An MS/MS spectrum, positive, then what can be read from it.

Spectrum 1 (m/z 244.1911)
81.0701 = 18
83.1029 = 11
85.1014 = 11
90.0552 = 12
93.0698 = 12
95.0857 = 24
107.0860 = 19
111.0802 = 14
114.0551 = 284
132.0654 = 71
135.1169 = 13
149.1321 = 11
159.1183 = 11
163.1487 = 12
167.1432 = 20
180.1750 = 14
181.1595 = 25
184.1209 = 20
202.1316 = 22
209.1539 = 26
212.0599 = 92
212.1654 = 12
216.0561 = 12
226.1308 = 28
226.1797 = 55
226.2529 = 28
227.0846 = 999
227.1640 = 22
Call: Ion formula probably C13H26NO3+. Observed at 9.3 min.

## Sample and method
Source given for the study: environmental samples
Acquired on: Q Exactive
Sample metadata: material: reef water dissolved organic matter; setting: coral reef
Title: Moorea2021 Diel PearlJam Recharge
Repository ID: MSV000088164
